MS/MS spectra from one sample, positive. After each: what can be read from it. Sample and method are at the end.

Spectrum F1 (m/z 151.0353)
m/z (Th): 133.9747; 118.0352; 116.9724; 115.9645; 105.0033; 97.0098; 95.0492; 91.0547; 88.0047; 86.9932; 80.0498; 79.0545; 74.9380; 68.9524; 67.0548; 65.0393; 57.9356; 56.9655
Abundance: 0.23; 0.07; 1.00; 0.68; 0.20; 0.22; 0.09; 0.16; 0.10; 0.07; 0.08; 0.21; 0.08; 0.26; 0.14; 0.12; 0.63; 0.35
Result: Low-mass fragments fit 95.0492 C6H7O+, 79.0545 C6H7+, 67.0548 C5H7+. No confident formula. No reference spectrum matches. Retention 19.6 min.

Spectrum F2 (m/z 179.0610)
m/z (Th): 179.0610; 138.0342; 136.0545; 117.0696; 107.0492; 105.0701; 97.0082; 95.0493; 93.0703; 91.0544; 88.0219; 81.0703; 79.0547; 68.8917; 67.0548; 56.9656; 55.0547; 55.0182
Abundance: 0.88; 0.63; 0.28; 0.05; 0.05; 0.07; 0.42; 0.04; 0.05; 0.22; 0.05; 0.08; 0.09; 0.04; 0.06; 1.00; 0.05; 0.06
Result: Precursor loses HNCO to 136.0545. Low-mass fragments fit 105.0701 C8H9+, 91.0544 C7H7+, 79.0547 C6H7+, 67.0548 C5H7+. Commonly read as 91.0544 (benzyl or tropylium), though other structures fit. No confident formula. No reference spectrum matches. Retention 20.2 min.

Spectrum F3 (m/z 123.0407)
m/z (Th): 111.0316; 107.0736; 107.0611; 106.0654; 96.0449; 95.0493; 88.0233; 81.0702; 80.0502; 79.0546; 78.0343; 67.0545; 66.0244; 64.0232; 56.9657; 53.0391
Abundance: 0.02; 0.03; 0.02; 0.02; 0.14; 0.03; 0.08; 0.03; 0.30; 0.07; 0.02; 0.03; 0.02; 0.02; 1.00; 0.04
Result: No confident formula. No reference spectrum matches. Retention 20.3 min.

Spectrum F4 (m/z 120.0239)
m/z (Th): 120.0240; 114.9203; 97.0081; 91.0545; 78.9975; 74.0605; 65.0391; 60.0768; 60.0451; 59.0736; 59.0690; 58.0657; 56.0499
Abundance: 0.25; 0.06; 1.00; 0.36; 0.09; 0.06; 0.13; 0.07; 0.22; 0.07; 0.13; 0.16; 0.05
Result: No confident formula. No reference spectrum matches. Retention 20.3 min.

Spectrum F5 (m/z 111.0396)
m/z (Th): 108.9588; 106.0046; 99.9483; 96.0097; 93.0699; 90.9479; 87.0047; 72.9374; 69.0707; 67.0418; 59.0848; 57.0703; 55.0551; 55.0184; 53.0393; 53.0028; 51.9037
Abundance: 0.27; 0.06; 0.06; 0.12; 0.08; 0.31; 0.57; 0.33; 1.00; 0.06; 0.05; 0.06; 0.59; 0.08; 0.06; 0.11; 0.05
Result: No confident formula. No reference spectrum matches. Retention 20.5 min.

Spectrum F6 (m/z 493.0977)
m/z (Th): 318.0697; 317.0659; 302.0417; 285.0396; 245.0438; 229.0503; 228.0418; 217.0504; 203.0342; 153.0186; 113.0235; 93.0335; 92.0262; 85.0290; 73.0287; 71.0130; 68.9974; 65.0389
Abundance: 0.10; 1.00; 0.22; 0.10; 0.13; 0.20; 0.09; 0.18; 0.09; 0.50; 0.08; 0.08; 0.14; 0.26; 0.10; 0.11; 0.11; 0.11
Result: [M+H]+ of C22H20O13; a weak lead is CC(=O)OC1OC(Oc2c(-c3ccc(O)c(O)c3)oc3cc(O)cc(O)c3c2=O)C(O)C(O)C1O or something close to it. Class: Flavonoids. A better scan would help confirm this. Retention 20.5 min.
Candidates for C22H20O13 [M+H]+, with the chance of each: CC(=O)OC1OC(Oc2c(-c3ccc(O)c(O)c3)oc3cc(O)cc(O)c3c2=O)C(O)C(O)C1O, p=0.30; Methyl quercitin glucuronide, COC(=O)C1OC(Oc2c(-c3ccc(O)c(O)c3)oc3cc(O)cc(O)c3c2=O)C(O)C(O)C1O, p=0.10; COC1OC(C(=O)Oc2c(-c3ccc(O)c(O)c3)oc3cc(O)cc(O)c3c2=O)C(O)C(O)C1O (in silico), p=0.05; not listed, p=0.55
Peak formulas, by exact mass: 65.0389 = C5H5+; 68.9974 = C3HO2+; 71.0130 = C3H3O2+; 73.0287 = C3H5O2+; 85.0290 = C4H5O2+; 92.0262 = C6H4O+•; 93.0335 = C6H5O+; 113.0235 = C5H5O3+; 153.0186 = C7H5O4+; 203.0342 = C11H7O4+; 217.0504 = C12H9O4+; 229.0503 = C13H9O4+; 285.0396 = C15H9O6+; 317.0659 = C16H13O7+

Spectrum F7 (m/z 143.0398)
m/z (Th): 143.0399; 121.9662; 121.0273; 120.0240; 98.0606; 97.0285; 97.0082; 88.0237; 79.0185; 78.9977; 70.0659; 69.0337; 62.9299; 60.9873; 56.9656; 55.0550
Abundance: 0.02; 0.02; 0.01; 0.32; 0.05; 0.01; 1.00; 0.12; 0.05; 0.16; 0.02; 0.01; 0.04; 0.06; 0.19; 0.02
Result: Low-mass fragments fit 98.0606 C5H8NO+. No confident formula. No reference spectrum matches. Retention 20.6 min.

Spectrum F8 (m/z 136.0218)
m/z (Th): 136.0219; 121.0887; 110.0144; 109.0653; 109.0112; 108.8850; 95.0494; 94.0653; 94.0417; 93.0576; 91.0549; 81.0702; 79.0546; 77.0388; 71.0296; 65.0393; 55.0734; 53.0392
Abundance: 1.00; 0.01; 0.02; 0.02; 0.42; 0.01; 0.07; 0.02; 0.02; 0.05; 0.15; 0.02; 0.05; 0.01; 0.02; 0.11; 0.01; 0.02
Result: Tentative composition C7H6NS+. This spectrum alone may not be enough to confirm it. Retention 21.2 min.
Peak formulas, by exact mass: 65.0393 = C5H5+ loss of C2HNS; 109.0112 = C6H5S+ loss of HCN; 136.0219 = C7H6NS+ (precursor)

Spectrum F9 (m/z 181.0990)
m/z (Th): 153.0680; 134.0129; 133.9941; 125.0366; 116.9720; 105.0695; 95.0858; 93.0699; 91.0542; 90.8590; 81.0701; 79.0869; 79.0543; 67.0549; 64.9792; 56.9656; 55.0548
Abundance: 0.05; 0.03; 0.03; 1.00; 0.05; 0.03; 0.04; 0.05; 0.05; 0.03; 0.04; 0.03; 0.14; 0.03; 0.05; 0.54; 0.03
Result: Tentative composition C7H18O3P+. Class: Organic phosphonic acids and derivatives. Retention 21.2 min.
Candidates for C7H17O3P [M+H]+, with the chance of each: 1-diethoxyphosphorylpropane, CCCP(=O)(OCC)OCC, p=0.27; 2-diethoxyphosphorylpropane, CCOP(=O)(OCC)C(C)C, p=0.03; not listed, p=0.70
Peak formulas, by exact mass: 79.0543 = C6H7+; 91.0542 = C7H7+ loss of H11O3P; 93.0699 = C7H9+ loss of H9O3P; 125.0366 = C3H10O3P+ loss of C4H8; 153.0680 = C5H14O3P+ loss of C2H4

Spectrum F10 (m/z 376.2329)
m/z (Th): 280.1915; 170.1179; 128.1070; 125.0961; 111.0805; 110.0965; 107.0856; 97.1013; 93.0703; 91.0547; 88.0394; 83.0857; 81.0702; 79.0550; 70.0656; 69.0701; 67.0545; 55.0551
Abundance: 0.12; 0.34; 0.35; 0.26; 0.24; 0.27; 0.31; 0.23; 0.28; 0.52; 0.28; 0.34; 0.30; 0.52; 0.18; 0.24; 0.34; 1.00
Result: Tentative composition C18H34NO7+. Retention 21.2 min.
Peak formulas, by exact mass: 55.0551 = C4H7+; 67.0545 = C5H7+; 69.0701 = C5H9+; 70.0656 = C4H8N+; 79.0550 = C6H7+; 81.0702 = C6H9+; 83.0857 = C6H11+; 88.0394 = C3H6NO2+; 91.0547 = C7H7+; 93.0703 = C7H9+; 97.1013 = C7H13+; 107.0856 = C8H11+; 110.0965 = C7H12N+; 111.0805 = C7H11O+; 125.0961 = C8H13O+; 128.1070 = C7H14NO+; 170.1179 = C9H16NO2+; 280.1915 = C16H26NO3+ loss of C2H8O4

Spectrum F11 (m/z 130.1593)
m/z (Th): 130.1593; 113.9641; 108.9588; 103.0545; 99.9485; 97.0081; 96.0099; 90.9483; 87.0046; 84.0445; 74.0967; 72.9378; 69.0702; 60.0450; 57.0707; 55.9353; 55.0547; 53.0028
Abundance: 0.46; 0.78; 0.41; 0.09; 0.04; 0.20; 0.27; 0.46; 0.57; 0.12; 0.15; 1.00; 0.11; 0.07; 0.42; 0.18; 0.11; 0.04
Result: Tentative composition C8H20N+. This spectrum alone may not be enough to confirm it. Much of the strong signal is not assigned to this ion. Retention 21.5 min.

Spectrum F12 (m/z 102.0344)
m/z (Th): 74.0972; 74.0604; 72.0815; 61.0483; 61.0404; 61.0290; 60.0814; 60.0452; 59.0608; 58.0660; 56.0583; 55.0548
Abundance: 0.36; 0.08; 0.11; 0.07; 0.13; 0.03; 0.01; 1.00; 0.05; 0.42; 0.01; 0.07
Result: No confident formula. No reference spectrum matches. Retention 21.6 min.

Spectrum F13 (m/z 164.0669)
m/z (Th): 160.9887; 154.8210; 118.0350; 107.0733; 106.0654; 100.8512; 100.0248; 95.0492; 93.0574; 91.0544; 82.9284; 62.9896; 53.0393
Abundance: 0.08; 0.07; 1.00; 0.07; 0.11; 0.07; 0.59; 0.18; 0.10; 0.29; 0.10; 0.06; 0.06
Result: Low-mass fragments fit 95.0492 C6H7O+, 91.0544 C7H7+. Commonly read as 91.0544 (benzyl or tropylium), though other structures fit. No confident formula. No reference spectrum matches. Retention 21.6 min.

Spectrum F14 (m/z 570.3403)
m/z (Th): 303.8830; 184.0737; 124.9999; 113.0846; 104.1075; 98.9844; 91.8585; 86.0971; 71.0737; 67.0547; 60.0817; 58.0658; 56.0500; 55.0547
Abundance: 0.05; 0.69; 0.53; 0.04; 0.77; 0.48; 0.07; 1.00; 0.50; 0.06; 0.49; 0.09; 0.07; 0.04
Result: Tentative formulas, best first: C26H53NO10P+, score 0.59; C31H49NNaO7+, score 0.30. If C26H53NO10P+: main product ions: 184.0737 C5H15NO4P+, 124.9999 C2H6O4P+, 104.1075 C5H14NO+, 98.9844 H4O4P+, 86.0971 C5H12N+, 67.0547 C5H7+, 60.0817 C3H10N+, 58.0658 C3H8N+, 56.0500 C3H6N+, 55.0547 C4H7+. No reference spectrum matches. Retention 21.7 min.

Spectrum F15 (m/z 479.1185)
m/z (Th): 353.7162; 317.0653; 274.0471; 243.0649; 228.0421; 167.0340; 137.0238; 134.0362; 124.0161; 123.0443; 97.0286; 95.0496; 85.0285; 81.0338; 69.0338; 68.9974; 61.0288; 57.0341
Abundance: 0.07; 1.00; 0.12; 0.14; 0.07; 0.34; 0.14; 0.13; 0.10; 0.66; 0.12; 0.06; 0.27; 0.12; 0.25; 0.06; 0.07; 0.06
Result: Ion formula C22H23O12+; adduct and structure open. Class: Flavonoids. Retention 21.7 min.
Peak formulas, by exact mass: 57.0341 = C3H5O+; 61.0288 = C2H5O2+; 68.9974 = C3HO2+; 69.0338 = C4H5O+; 81.0338 = C5H5O+; 85.0285 = C4H5O2+; 95.0496 = C6H7O+; 97.0286 = C5H5O2+; 123.0443 = C7H7O2+; 134.0362 = C8H6O2+•; 137.0238 = C7H5O3+; 167.0340 = C8H7O4+; 243.0649 = C14H11O4+; 274.0471 = C14H10O6+•

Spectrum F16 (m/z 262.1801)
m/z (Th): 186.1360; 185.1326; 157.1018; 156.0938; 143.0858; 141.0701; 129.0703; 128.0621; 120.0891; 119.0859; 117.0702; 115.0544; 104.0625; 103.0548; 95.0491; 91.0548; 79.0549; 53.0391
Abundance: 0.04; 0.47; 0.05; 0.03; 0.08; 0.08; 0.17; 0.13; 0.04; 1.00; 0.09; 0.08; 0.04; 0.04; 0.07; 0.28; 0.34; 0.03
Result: C16H24NO2+; most likely C16H20O2 as [M+NH4]+. No structure assigned. Retention 21.8 min.
Peak formulas, by exact mass: 79.0549 = C6H7+; 91.0548 = C7H7+; 95.0491 = C6H7O+; 115.0544 = C9H7+; 117.0702 = C9H9+; 119.0859 = C9H11+; 128.0621 = C10H8+•; 129.0703 = C10H9+; 141.0701 = C11H9+; 143.0858 = C11H11+; 157.1018 = C12H13+; 185.1326 = C14H17+ loss of C2H7NO2

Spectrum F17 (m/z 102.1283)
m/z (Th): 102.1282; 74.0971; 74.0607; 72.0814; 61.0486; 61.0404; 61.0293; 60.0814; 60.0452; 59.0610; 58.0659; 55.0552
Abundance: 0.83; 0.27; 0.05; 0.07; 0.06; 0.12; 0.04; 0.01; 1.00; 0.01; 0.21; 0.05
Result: Ion formula C6H16N+; adduct and structure open. Retention 21.9 min.

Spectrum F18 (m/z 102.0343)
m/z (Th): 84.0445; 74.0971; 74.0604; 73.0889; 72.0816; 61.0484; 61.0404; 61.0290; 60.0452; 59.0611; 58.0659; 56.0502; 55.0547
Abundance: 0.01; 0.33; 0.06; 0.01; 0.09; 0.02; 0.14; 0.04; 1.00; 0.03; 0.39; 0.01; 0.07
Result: No confident formula. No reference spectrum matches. Retention 22.0 min.

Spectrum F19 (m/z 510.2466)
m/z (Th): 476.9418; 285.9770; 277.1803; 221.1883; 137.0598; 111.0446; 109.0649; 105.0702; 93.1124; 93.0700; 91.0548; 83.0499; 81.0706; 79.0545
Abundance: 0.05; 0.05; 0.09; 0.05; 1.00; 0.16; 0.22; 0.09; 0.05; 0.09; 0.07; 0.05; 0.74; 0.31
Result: Low-mass fragments fit 111.0446 C6H7O2+, 109.0649 C7H9O+, 105.0702 C8H9+, 93.0700 C7H9+, 91.0548 C7H7+, 79.0545 C6H7+. No confident formula. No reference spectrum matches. Retention 22.1 min.

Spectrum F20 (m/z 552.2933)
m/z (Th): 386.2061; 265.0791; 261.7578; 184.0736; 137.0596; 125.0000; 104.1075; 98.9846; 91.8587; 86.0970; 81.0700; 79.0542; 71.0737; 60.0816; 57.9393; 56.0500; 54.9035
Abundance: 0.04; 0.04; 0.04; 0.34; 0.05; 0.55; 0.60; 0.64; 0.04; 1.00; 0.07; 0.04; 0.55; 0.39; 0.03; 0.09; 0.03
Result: Low-mass fragments fit 104.1075 C5H14NO+, 86.0970 C5H12N+, 81.0700 C6H9+, 56.0500 C3H6N+. Commonly read as 104.1075 (choline), though other structures fit. Tentative formulas, best first: C25H47NO10P+, score 0.48; C30H43NNaO7+, score 0.47. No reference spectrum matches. Retention 22.1 min.

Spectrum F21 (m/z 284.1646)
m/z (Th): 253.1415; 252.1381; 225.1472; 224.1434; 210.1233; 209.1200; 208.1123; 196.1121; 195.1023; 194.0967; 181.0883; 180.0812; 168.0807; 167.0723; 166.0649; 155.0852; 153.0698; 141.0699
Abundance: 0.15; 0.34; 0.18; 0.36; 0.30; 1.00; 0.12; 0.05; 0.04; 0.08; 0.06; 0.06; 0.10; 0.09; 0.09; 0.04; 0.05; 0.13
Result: C18H22NO2+; most likely C18H21NO2 as [M+H]+. No structure assigned. Retention 22.2 min.
Peak formulas, by exact mass: 141.0699 = C11H9+; 153.0698 = C12H9+; 166.0649 = C12H8N+; 168.0807 = C12H10N+; 180.0812 = C13H10N+; 194.0967 = C14H12N+ loss of C4H10O2; 196.1121 = C14H14N+ loss of C4H8O2; 208.1123 = C15H14N+ loss of C3H8O2; 209.1200 = C15H15N+•; 224.1434 = C16H18N+ loss of C2H4O2; 252.1381 = C17H18NO+ loss of CH4O

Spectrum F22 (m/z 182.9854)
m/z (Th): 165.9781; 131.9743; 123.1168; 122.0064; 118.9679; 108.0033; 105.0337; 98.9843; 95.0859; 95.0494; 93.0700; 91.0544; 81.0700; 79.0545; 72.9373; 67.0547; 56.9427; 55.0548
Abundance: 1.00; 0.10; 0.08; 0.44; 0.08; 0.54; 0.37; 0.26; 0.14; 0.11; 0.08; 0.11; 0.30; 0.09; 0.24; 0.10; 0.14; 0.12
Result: No confident formula. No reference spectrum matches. Retention 22.2 min.

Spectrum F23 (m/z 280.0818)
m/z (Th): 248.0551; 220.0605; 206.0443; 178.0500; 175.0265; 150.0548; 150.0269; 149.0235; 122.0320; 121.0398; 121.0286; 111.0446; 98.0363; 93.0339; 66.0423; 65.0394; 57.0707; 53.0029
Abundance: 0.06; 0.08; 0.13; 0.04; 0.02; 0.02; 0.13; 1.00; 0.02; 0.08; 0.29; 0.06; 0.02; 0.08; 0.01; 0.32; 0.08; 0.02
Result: Tentative composition C13H14NO6+. Retention 22.4 min.
Peak formulas, by exact mass: 57.0707 = C4H9+; 65.0394 = C5H5+; 93.0339 = C6H5O+; 111.0446 = C6H7O2+; 121.0286 = C7H5O2+; 149.0235 = C8H5O3+; 220.0605 = C11H10NO4+ loss of C2H4O2; 248.0551 = C12H10NO5+ loss of CH4O

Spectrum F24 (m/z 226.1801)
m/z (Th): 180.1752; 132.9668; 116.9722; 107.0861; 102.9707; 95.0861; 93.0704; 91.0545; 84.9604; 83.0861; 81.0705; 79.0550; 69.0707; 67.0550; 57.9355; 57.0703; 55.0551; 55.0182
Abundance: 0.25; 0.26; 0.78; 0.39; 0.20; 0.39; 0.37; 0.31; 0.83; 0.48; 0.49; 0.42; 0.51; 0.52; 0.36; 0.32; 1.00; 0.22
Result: Tentative composition C13H24NO2+. Retention 22.6 min.
Peak formulas, by exact mass: 55.0182 = C3H3O+; 55.0551 = C4H7+; 57.0703 = C4H9+; 67.0550 = C5H7+; 69.0707 = C5H9+; 79.0550 = C6H7+; 81.0705 = C6H9+; 83.0861 = C6H11+; 91.0545 = C7H7+; 93.0704 = C7H9+; 95.0861 = C7H11+; 107.0861 = C8H11+; 180.1752 = C12H22N+ loss of CH2O2

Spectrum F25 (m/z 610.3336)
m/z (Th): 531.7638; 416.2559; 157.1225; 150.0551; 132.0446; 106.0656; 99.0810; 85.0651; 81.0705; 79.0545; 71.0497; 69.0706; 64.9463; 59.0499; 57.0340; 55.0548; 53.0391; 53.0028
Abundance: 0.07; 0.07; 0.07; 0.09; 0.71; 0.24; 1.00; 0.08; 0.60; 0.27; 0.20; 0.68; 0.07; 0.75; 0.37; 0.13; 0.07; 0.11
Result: Low-mass fragments fit 157.1225 C9H17O2+, 150.0551 C8H8NO2+, 106.0656 C7H8N+, 99.0810 C6H11O+, 85.0651 C5H9O+, 81.0705 C6H9+, 79.0545 C6H7+, 71.0497 C4H7O+, 57.0340 C3H5O+, 55.0548 C4H7+, 53.0391 C4H5+. No confident formula. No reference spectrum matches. Retention 23.0 min.

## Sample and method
Instrument: Thermo-Fisher Q-Orbitrap MS/MS
Preparation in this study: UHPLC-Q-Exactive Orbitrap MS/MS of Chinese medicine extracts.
Study design: Non-targeted UHPLC-Q-Exactive screening of pyrrolizidine alkaloids in Chinese medicinal plants. Runs are plant extracts.
Data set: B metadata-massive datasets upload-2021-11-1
